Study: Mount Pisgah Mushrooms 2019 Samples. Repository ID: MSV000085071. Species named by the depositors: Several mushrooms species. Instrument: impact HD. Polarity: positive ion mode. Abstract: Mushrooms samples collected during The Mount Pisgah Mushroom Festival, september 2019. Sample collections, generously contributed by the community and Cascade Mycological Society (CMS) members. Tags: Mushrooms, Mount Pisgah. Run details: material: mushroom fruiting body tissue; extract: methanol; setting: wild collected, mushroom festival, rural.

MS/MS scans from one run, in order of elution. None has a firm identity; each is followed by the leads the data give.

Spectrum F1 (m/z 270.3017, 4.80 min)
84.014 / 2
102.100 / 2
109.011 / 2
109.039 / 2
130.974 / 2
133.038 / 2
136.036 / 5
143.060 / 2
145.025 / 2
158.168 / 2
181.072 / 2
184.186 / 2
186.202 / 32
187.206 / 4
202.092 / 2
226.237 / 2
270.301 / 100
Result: Unassigned.

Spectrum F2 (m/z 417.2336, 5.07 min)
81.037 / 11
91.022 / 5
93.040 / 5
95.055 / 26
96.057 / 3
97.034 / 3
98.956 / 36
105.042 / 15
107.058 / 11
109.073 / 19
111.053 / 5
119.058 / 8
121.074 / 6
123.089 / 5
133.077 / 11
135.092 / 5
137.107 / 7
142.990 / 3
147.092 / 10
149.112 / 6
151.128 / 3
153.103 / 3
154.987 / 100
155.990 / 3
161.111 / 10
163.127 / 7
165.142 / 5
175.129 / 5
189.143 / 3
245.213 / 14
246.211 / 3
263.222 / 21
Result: Unknown.

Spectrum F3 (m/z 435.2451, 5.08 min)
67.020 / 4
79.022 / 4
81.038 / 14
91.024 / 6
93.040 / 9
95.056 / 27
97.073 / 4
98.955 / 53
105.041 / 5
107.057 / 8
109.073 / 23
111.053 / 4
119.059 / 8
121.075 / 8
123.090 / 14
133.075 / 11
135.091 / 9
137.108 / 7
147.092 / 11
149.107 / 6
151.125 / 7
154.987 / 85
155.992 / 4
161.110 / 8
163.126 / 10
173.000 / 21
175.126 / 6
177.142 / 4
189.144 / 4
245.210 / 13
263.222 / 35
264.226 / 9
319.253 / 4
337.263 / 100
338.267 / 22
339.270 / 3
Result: Unassigned.

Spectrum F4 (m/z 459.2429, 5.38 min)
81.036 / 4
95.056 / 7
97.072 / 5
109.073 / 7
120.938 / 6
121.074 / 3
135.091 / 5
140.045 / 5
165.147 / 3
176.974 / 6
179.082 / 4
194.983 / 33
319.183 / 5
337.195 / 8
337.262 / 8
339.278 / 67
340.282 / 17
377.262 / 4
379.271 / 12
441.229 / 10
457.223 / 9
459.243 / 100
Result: Unassigned.

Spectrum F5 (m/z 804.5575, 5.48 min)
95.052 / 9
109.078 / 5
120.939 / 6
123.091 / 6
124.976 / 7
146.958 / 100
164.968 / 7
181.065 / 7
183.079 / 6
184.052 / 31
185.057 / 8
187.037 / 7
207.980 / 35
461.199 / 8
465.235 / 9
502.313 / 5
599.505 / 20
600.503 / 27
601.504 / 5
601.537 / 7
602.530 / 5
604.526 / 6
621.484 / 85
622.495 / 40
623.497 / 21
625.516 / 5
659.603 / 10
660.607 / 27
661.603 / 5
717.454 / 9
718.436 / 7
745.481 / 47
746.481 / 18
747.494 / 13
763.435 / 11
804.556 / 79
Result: Precursor loses C3H9N to 745.481. Best ion formula, uncertain: C44H80NNaO8P+.

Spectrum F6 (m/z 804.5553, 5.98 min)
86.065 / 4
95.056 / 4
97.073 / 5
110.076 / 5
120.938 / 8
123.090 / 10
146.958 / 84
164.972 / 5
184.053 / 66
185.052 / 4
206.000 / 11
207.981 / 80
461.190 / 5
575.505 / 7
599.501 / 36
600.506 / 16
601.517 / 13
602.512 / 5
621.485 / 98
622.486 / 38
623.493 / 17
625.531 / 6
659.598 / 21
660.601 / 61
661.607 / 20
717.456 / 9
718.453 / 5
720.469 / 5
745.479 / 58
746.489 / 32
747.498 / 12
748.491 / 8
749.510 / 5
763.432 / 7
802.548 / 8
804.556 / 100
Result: Precursor loses C3H9N to 745.479. Best ion formula, uncertain: C44H80NNaO8P+.

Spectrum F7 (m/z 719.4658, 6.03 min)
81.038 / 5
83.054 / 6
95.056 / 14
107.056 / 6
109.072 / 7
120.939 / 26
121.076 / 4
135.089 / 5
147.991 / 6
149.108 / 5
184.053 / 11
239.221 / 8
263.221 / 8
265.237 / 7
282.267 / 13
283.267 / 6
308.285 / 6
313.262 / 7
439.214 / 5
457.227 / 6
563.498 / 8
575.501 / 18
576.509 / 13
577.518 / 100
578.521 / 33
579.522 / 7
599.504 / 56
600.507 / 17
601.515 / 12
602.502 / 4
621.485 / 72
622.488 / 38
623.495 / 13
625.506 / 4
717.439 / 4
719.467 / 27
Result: Precursor loses H3PO4 to 621.485. Likely the lipid PA 36:4 (C39H69O8P, [M+Na]+). This scan alone may not settle the call.

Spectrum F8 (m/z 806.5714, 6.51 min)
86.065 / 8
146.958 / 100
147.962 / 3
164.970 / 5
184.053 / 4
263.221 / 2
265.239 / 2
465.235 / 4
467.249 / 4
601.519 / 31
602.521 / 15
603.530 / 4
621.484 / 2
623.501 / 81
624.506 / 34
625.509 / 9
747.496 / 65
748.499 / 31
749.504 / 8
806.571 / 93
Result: Precursor loses C3H9N to 747.496. Best ion formula, uncertain: C46H81NO8P+.

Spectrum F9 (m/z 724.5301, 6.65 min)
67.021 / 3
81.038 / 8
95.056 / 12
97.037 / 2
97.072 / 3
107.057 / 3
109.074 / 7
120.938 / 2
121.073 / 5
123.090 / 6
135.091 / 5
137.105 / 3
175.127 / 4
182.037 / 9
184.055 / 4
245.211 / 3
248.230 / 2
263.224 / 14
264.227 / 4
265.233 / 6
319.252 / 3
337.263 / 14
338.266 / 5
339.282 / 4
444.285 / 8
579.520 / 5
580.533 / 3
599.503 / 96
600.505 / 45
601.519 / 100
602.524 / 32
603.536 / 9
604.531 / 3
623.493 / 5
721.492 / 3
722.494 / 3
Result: Best ion formula, uncertain: C41H75NO7P+.

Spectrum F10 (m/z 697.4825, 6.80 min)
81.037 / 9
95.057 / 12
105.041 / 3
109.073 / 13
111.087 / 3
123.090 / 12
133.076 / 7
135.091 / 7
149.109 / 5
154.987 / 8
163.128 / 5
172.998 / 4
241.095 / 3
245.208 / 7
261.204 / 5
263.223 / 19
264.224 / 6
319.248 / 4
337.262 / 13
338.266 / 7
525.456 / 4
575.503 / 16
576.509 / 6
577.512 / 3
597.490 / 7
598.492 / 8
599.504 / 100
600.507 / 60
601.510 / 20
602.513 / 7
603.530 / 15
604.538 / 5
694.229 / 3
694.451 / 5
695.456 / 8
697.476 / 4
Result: Precursor loses H3PO4 to 599.504. Ion C39H70O8P+, likely [M+H]+ of C39H69O8P; structure open.

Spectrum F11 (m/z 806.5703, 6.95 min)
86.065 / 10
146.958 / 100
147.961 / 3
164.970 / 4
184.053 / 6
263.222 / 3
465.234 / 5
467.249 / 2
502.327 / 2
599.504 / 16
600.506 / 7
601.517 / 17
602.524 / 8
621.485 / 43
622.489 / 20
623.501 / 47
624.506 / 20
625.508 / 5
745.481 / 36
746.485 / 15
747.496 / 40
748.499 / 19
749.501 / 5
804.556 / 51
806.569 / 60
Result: Precursor loses C3H9N to 747.496. Best ion formula, uncertain: C46H81NO8P+.

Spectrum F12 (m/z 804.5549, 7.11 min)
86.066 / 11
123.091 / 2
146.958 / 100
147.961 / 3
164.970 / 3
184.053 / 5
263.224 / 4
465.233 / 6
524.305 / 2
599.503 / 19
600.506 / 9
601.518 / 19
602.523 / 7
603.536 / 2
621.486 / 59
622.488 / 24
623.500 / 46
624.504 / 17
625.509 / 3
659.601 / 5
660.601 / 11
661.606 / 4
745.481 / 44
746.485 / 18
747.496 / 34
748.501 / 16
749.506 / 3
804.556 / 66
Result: Precursor loses C3H9N to 745.481. Best ion formula, uncertain: C44H80NNaO8P+. This scan alone may not settle the call.

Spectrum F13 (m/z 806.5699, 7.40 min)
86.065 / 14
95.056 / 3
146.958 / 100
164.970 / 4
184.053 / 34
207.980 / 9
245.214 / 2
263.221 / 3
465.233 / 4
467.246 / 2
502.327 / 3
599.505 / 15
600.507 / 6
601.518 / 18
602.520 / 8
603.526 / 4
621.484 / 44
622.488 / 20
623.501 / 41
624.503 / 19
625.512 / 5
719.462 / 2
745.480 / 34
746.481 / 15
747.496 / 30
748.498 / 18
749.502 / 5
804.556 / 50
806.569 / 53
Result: Precursor loses C3H9N to 747.496. Best ion formula, uncertain: C46H81NO8P+.

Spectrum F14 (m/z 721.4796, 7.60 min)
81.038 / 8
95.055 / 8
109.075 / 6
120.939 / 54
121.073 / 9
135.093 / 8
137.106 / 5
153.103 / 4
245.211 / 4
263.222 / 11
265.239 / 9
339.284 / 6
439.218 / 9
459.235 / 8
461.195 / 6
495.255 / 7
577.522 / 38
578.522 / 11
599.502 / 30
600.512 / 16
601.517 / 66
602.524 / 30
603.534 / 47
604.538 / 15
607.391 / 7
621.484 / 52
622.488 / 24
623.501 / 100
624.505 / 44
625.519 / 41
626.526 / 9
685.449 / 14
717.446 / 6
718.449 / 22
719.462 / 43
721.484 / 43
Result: Precursor loses H3PO4 to 623.501. Best ion formula, uncertain: C39H71NaO8P+.

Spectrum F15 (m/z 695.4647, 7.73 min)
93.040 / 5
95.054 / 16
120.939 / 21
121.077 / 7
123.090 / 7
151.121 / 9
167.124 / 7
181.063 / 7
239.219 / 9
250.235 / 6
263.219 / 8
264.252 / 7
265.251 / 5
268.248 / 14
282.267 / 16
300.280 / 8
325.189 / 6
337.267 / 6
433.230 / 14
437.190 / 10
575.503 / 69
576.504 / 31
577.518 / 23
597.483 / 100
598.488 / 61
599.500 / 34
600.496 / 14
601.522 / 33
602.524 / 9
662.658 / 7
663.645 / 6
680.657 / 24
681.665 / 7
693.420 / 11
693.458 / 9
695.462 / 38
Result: Likely the lipid PA 34:2 (C37H69O8P, [M+Na]+).
